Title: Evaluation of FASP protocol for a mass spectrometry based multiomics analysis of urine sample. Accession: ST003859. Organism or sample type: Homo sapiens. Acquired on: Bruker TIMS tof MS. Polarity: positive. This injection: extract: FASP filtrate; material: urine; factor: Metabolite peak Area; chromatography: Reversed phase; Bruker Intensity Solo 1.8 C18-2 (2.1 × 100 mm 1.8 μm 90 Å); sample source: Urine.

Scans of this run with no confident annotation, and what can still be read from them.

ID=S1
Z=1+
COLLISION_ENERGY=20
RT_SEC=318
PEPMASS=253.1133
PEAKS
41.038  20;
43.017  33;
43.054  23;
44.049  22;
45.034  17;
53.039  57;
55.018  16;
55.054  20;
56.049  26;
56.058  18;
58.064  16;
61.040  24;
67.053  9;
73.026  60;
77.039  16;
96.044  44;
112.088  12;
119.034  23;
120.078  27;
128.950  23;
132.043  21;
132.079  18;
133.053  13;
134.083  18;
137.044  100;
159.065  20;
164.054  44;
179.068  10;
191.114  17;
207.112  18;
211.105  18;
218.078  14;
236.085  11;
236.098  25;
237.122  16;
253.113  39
Mass differences fit NH3 to 236.085, H2O + NH3 to 218.078, C2H2O to 211.105. Low-mass fragments fit 58.064 C3H8N+, 56.049 C3H6N+, 55.054 C4H7+, 55.018 C3H3O+, 45.034 C2H5O+, 44.049 C2H6N+, 43.054 C3H7+, 43.017 C2H3O+, 41.038 C3H5+.

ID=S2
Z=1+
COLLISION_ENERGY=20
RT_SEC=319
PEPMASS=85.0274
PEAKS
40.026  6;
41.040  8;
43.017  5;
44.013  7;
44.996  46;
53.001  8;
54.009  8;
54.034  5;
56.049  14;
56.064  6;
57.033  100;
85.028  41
Ion C4H5O2+, likely [M+H]+ of C4H4O2; structure open. A better scan would help confirm this. (p = 0.75).
Fragment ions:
- 41.040 C3H5+ (CO2 lost)
- 43.017 C2H3O+ (C2H2O lost)
- 44.996 CHO2+ (C3H4 lost)
- 53.001 C3HO+ (CH4O lost)
- 57.033 C3H5O+ (CO lost)
- 85.028 precursor

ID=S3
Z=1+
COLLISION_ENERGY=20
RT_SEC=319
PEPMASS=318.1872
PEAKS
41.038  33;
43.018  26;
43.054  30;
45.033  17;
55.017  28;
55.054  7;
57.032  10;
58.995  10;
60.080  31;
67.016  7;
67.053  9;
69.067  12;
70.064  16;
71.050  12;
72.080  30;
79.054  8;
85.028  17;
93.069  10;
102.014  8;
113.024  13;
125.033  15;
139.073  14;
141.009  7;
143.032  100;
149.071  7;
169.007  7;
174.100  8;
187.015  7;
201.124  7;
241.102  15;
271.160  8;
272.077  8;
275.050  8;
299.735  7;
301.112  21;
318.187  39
Best ion formula, uncertain: C15H28NO6+. A better scan would help confirm this. (p = 0.77).
Fragment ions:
- 41.038 C3H5+
- 43.018 C2H3O+
- 43.054 C3H7+
- 45.033 C2H5O+
- 55.017 C3H3O+
- 55.054 C4H7+
- 57.032 C3H5O+
- 60.080 C3H10N+
- 67.016 C4H3O+
- 67.053 C5H7+
- 70.064 C4H8N+
- 71.050 C4H7O+
- 72.080 C4H10N+
- 79.054 C6H7+
- 85.028 C4H5O2+
- 93.069 C7H9+
- 113.024 C5H5O3+
- 139.073 C8H11O2+
- 143.032 C6H7O4+
- 318.187 precursor

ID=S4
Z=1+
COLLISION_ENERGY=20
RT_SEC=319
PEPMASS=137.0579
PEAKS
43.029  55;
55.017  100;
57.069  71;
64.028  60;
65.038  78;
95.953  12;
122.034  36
Composition C8H9O2+; not identified further. A better scan would help confirm this. (p = 0.93).
Fragment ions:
- 55.017 C3H3O+ (C5H6O lost)
- 65.038 C5H5+ (C3H4O2 lost)
Possible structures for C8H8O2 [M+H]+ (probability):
- 0.20 3-Methoxybenzaldehyde, COc1cccc(C=O)c1
- 0.18 Methyl benzoate, COC(=O)c1ccccc1
- 0.06 2,5-diethynyl-1,4-dioxane, C#CC1COC(C#C)CO1
- 0.56 none of these

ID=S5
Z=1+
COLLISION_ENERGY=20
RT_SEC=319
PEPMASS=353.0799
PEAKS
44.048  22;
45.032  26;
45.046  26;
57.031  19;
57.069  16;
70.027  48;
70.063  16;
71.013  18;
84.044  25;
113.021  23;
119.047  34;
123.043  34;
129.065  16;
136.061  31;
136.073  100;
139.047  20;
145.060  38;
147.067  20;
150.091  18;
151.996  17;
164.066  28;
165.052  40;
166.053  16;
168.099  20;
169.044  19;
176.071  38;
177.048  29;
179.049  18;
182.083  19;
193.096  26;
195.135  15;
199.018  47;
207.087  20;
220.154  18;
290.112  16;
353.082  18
Mass differences fit C6H8O6 to 177.048. Low-mass fragments fit 71.013 C3H3O2+, 70.063 C4H8N+, 70.027 C3H4NO+, 57.069 C4H9+, 45.032 C2H5O+, 44.048 C2H6N+. Formula candidates: C11H17N2O11+ (96% of fragment height).

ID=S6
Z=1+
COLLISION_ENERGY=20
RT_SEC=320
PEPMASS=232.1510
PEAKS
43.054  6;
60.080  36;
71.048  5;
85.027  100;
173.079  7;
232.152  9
Composition C11H22NO4+; not identified further. Likely class: Fatty Acyls. A better scan would help confirm this. (p = 0.96).
Fragment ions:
- 43.054 C3H7+
- 60.080 C3H10N+
- 71.048 C4H7O+
- 85.027 C4H5O2+
- 173.079 C8H13O4+ (C3H9N lost)
- 232.152 precursor

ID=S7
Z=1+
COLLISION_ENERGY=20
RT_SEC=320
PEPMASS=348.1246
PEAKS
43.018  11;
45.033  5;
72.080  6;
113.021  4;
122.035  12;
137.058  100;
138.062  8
Best ion formula, uncertain: C14H22NO9+. The call may need more than this one scan. (p = 0.52).
Fragment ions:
- 43.018 C2H3O+
- 45.033 C2H5O+
- 72.080 C4H10N+
- 137.058 C8H9O2+

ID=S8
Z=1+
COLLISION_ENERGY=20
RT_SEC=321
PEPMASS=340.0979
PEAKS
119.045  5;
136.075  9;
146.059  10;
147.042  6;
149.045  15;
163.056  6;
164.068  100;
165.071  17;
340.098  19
Ion C15H18NO8+, likely [M+H]+ of C15H17NO8; structure open. (p = 0.83).
Fragment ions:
- 136.075 C8H10NO+
- 146.059 C9H8NO+
- 147.042 C9H7O2+
- 149.045 C5H9O5+
- 164.068 C9H10NO2+
- 340.098 precursor
